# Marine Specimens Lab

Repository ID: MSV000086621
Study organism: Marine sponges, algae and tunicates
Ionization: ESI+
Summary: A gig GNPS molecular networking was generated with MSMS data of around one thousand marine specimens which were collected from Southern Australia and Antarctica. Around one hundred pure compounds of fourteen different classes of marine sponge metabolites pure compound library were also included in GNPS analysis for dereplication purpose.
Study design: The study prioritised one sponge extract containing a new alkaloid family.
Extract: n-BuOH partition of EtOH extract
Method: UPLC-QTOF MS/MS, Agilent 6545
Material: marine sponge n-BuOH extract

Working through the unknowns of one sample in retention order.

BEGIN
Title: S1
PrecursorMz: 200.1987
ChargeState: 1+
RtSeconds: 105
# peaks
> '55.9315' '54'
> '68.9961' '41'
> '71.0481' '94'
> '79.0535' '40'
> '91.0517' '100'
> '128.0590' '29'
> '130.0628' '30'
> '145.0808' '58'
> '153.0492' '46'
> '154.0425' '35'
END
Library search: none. No confident formula.

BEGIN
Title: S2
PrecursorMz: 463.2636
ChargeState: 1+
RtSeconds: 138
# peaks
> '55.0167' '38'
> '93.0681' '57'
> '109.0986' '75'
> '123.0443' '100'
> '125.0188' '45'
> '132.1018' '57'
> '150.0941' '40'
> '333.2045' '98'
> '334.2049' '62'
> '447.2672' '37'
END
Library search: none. No confident formula. Small ions: 55.0167 C3H3O+.

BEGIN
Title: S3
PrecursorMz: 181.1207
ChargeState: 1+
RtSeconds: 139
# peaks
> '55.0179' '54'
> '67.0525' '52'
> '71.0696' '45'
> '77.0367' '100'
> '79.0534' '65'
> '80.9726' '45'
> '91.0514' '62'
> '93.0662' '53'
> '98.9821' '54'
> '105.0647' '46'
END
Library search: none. No confident formula. Small ions: 55.0179 C3H3O+.

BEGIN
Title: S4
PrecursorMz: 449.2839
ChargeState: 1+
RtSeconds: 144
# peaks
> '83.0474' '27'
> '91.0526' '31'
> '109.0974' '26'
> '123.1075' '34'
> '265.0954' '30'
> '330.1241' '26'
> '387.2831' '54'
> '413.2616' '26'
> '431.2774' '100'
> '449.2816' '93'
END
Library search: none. No confident formula. Mass differences fit 2 H2O to 413.2616.

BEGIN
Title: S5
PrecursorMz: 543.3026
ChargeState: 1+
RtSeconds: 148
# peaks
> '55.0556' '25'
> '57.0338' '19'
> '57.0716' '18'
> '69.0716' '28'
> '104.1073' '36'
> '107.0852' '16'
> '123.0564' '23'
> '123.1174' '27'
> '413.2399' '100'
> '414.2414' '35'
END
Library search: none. No confident formula. Small ions: 123.1174 C9H15+, 104.1073 C5H14NO+, 57.0338 C3H5O+, 55.0556 C4H7+.

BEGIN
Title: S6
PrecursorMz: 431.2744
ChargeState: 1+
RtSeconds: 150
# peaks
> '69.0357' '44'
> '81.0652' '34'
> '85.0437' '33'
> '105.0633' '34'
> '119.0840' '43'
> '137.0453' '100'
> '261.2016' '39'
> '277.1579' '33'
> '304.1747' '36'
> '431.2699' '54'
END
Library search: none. No confident formula.

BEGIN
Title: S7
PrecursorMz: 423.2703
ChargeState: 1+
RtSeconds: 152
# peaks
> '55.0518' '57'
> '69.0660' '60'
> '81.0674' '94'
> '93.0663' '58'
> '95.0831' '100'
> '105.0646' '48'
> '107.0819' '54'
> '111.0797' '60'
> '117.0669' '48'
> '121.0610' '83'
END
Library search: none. No confident formula. Small ions: 105.0646 C3H9N2O2+.

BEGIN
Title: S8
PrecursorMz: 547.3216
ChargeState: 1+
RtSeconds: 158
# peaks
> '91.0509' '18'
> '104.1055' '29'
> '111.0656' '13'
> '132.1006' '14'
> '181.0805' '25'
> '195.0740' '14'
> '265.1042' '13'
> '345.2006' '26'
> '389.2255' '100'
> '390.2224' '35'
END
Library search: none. No confident formula. Small ions: 104.1055 C5H14NO+.

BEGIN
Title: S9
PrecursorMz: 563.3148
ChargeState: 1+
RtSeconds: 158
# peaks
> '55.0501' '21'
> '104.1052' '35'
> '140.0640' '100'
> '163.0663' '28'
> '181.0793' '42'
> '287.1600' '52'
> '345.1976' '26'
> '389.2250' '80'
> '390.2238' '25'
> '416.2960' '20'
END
Best ion formula, uncertain: C24H52O12P+. Another ion of the same compound would help confirm this. Much of the strong signal is not assigned to this ion.

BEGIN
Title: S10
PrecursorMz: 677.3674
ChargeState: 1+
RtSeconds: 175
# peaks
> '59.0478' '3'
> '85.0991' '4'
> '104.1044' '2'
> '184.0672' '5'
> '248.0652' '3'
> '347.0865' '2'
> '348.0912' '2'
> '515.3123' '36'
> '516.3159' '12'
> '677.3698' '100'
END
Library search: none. No confident formula. Mass differences fit C6H10O5 to 515.3123. Small ions: 59.0478 C3H7O+.

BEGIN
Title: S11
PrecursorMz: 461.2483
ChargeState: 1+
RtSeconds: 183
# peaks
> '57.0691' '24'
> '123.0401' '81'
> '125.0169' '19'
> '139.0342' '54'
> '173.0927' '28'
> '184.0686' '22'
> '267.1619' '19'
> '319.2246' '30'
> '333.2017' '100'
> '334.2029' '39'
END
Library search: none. No confident formula. Small ions: 57.0691 C4H9+.

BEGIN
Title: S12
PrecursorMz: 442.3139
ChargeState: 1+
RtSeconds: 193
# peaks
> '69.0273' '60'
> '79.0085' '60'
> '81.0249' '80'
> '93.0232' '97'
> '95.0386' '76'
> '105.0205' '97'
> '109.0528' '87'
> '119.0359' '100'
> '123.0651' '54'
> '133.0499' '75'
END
Best ion formula, uncertain: C24H44NO6+. This scan alone may not settle the call. Much of the strong signal is not assigned to this ion.

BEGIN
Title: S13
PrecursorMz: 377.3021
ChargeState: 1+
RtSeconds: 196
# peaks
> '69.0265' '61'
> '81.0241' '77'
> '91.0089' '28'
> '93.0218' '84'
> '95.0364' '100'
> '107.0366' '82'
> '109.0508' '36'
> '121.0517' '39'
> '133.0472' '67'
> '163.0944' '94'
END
Composition C24H41O3+; not identified further. This scan alone may not settle the call. Much of the strong signal is not assigned to this ion.

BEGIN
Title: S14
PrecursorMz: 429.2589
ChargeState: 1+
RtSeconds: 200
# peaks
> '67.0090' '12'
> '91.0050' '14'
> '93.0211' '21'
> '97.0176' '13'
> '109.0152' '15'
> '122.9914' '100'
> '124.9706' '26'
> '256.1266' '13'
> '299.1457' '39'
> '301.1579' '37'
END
Composition C24H38NaO5+; not identified further. Another ion of the same compound would help confirm this. Much of the strong signal is not assigned to this ion.

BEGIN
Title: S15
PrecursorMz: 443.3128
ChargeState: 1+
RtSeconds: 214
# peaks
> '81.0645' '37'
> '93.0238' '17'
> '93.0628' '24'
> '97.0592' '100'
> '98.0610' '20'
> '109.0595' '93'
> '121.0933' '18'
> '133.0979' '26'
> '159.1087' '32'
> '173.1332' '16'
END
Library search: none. No confident formula.

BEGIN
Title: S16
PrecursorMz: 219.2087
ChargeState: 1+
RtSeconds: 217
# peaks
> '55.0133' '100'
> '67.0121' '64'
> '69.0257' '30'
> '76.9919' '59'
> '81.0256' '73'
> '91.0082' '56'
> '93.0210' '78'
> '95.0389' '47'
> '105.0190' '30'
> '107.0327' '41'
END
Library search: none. No confident formula.

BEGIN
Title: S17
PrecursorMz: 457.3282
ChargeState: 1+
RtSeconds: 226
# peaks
> '81.0689' '61' = C6H9+
> '93.0699' '57' = C7H9+
> '95.0864' '51' = C7H11+
> '97.0642' '100' = C6H9O+
> '107.0854' '45' = C8H11+
> '109.0645' '50' = C7H9O+
> '109.1000' '55' = C8H13+
> '123.0403' '44'
> '123.1167' '41' = C9H15+
> '173.1293' '67'
END
Best ion formula, uncertain: C29H45O4+. (p = 0.83)

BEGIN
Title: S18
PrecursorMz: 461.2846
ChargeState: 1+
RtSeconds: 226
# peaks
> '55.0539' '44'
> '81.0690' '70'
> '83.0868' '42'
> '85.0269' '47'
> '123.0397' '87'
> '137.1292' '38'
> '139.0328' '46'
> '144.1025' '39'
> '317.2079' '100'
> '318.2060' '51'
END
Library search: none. No confident formula. Small ions: 83.0868 C6H11+, 55.0539 C4H7+.

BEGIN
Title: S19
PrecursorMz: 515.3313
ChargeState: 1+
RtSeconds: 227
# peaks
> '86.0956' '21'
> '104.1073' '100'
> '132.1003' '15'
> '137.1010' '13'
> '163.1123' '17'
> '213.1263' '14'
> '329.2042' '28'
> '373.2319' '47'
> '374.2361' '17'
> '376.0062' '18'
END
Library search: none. No confident formula. Small ions: 104.1073 C5H14NO+, 86.0956 C5H12N+.

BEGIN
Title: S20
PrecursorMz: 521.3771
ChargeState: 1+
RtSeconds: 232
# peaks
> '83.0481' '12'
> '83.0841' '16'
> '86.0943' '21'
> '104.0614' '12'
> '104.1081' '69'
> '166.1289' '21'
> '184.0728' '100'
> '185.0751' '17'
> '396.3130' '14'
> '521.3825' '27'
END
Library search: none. No confident formula. Small ions: 104.1081 C5H14NO+, 83.0841 C6H11+.

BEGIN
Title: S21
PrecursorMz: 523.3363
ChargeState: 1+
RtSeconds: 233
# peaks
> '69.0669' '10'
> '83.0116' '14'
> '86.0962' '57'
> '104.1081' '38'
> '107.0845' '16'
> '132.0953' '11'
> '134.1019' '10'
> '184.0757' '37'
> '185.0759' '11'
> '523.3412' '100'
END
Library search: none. No confident formula. Small ions: 104.1081 C5H14NO+, 86.0962 C5H12N+.

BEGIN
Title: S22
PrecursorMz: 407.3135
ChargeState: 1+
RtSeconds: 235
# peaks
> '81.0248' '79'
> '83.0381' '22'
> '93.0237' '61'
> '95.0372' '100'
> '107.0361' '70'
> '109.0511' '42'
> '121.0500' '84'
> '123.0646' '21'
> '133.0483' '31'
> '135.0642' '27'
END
Composition C25H43O4+; not identified further. This scan alone may not settle the call. Much of the strong signal is not assigned to this ion.

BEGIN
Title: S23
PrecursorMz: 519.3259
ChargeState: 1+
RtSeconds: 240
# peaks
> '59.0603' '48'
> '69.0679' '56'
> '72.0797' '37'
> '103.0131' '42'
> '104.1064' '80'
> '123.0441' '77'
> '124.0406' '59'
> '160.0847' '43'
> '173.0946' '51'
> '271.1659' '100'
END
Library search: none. No confident formula. Small ions: 104.1064 C5H14NO+, 72.0797 C4H10N+, 59.0603 C2H7N2+.

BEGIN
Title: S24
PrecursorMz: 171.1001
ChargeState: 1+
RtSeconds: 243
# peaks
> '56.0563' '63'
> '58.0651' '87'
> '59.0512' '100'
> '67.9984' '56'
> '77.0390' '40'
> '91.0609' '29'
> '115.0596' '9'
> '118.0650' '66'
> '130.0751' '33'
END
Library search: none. No confident formula.

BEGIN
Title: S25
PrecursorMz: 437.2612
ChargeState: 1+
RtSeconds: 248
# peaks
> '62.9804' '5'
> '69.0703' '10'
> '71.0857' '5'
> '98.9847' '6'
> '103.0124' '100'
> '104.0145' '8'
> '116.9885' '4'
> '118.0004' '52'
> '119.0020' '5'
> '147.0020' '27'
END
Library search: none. No confident formula. Small ions: 71.0857 C5H11+, 69.0703 C5H9+.

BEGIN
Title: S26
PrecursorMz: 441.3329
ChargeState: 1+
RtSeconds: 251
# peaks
> '69.0701' '20' = C5H9+
> '81.0697' '17' = C6H9+
> '95.0855' '20' = C7H11+
> '97.0658' '100' = C6H9O+
> '105.0696' '23' = C8H9+
> '109.0656' '62' = C7H9O+
> '123.0832' '14'
> '159.1195' '14'
> '161.1347' '20'
> '271.2031' '20' = C19H27O+
END
Best ion formula, uncertain: C29H45O3+. Class: Steroids and steroid derivatives. (p = 0.59).
Ranked candidates for C29H44O3 [M+H]+: CC1CCC(CCC(=O)OC2CCC3C4CCC5=CC(=O)CCC5(C)C4CCC23C)CC1 (4%) | CC(CC(=O)OC1CCC2C3CCC4=CC(=O)CCC4(C)C3CCC12C)C1CCCCC1 (3%) | CC12CCC(=O)C=C1CCC1C2CCC2(C)C(OC(=O)CCC3CCCCCC3)CCC12 (3%) | CC12CCC(=O)C=C1CCC1C2CCC2(C)C1CCC2(C)OC(=O)CCC1CCCCC1 (3%) | other (87%)

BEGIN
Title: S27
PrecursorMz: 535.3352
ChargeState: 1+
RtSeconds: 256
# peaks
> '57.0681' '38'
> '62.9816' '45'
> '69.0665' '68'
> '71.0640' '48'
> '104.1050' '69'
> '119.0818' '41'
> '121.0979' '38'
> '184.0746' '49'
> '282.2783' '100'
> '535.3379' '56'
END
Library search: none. No confident formula.

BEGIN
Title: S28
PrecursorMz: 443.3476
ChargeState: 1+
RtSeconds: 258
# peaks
> '67.0544' '7' = C5H7+
> '81.0698' '8' = C6H9+
> '91.0553' '9' = C7H7+
> '93.0716' '9'
> '97.0656' '77' = C6H9O+
> '105.0706' '10' = C8H9+
> '109.0655' '100' = C7H9O+
> '110.0688' '10'
> '119.0847' '8' = C9H11+
> '123.0794' '16' = C8H11O+
END
Best ion formula, uncertain: C29H47O3+. (p = 0.56).
Ranked candidates for C29H46O3 [M+H]+: Testosterone decanoate, CCCCCCCCCC(=O)OC1CCC2C3CCC4=CC(=O)CCC4(C)C3CCC12C (47%) | other (53%)

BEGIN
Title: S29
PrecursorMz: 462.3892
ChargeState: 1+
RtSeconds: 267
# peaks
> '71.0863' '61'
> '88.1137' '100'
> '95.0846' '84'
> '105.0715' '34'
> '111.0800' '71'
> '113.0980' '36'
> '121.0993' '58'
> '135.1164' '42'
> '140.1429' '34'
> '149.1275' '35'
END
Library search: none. No confident formula. Small ions: 149.1275 C6H17N2O2+, 140.1429 C9H18N+, 71.0863 C5H11+.

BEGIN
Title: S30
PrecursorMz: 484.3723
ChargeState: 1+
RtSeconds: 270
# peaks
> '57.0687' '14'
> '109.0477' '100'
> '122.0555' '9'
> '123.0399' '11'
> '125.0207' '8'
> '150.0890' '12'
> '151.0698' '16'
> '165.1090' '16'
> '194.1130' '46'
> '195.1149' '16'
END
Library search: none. Candidate ion formulas, none certain: C26H50N3O5+ (80% of fragment height). Small ions: 57.0687 C4H9+.
